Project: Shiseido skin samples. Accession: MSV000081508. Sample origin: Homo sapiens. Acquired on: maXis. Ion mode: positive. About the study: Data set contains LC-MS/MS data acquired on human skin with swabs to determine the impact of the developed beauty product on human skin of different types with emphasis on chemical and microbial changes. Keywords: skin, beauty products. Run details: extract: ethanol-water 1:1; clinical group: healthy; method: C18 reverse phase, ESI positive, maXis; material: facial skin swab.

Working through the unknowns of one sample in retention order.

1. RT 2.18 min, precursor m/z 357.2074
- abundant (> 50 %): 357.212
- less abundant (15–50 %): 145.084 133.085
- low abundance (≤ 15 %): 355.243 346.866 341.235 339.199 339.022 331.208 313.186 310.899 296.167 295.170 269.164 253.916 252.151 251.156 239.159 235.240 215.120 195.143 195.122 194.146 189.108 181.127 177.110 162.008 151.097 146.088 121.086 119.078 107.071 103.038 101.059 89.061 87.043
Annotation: Small ions: 103.038 C4H7O3+, 89.061 C4H9O2+, 87.043 C4H7O2+. Commonly read as 89.061 (polyethylene glycol unit), though other structures fit. No formula scored well. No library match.

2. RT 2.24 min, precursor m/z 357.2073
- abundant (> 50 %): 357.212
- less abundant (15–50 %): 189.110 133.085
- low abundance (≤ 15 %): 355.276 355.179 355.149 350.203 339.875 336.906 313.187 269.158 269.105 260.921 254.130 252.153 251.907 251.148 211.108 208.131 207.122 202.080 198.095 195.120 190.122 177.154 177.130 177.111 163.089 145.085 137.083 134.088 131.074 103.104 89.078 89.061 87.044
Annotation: Best ion formula, uncertain: C15H33O9+. Confidence 0.69.
Peak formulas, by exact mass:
m/z 87.044 C4H7O2+
m/z 89.061 C4H9O2+
m/z 133.085 C6H13O3+
m/z 137.083 C5H13O4+
m/z 145.085 C7H13O3+
m/z 177.111 C8H17O4+ loss of C7H16O5
m/z 177.130 C12H17O+ loss of C3H16O8
m/z 207.122 C9H19O5+ loss of C6H14O4
m/z 251.148 C11H23O6+ loss of C4H10O3
m/z 269.158 C11H25O7+ loss of C4H8O2
m/z 313.187 C13H29O8+ loss of C2H4O
m/z 357.212 C15H33O9+ precursor
Possible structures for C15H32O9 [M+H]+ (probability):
1,3-bis[2-[2-(2-hydroxyethoxy)ethoxy]ethoxy]propan-2-ol, OCCOCCOCCOCC(O)COCCOCCOCCO: 5%
OCCOCCOCC(COCCOCCO)OCCOCCO: 5%
something else: 90%

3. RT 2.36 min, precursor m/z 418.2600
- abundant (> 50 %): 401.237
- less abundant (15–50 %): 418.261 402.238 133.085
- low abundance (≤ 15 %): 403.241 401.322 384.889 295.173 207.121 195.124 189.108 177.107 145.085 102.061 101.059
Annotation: Ion C17H40NO10+, likely [M+NH4]+ of C17H36O10; structure open. Confidence 0.85.
Peak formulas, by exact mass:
m/z 133.085 C6H13O3+
m/z 145.085 C7H13O3+
m/z 401.237 C17H37O10+ loss of NH3
m/z 418.261 C17H40NO10+ precursor
Possible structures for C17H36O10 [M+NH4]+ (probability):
OCCOCCOCCOCCOCC(O)COCCOCCOCCO (in silico): 6%
OCCOCCOCCOCCOCCOCC(O)COCCOCCO (in silico): 5%
something else: 89%

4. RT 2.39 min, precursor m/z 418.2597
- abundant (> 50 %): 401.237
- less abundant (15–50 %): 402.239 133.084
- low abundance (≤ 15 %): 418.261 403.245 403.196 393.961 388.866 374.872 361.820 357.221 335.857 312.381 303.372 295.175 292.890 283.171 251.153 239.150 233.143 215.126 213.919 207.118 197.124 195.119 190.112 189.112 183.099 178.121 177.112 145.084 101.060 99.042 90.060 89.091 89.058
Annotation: Best ion formula, uncertain: C17H40NO10+. This ion alone may not settle the call. Confidence 0.70.
Peak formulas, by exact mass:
m/z 89.058 C4H9O2+
m/z 101.060 C5H9O2+
m/z 133.084 C6H13O3+
m/z 145.084 C7H13O3+
m/z 177.112 C8H17O4+
m/z 189.112 C9H17O4+
m/z 195.119 C15H15+
m/z 401.237 C17H37O10+ loss of NH3
m/z 418.261 C17H40NO10+ precursor

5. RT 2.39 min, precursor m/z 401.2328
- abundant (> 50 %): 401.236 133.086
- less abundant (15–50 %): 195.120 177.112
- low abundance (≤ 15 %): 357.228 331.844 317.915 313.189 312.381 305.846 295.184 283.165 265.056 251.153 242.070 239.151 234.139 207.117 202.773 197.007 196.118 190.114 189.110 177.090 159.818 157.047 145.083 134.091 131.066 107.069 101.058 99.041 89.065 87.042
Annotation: Small ions: 107.069 C4H11O3+, 87.042 C4H7O2+. No formula scored well. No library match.

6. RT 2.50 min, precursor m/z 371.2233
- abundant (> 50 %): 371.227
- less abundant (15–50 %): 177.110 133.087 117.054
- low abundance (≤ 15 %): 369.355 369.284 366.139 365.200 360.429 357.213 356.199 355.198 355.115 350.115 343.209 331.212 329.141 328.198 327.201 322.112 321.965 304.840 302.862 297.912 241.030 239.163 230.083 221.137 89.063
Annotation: Composition C16H35O9+; not identified further. A better scan would help confirm this.

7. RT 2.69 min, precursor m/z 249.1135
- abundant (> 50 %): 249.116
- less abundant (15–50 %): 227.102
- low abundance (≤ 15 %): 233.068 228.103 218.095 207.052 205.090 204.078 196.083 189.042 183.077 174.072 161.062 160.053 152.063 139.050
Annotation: Likely calcium adduct ion: CaC9H20N3ONa+. Confidence 0.59.

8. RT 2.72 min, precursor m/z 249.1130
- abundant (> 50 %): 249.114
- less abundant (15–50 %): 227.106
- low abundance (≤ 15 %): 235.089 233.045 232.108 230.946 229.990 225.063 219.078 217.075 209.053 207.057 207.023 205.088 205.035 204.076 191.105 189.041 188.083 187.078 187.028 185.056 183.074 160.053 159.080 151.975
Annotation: Composition C14H17O4+; not identified further. A better scan would help confirm this.
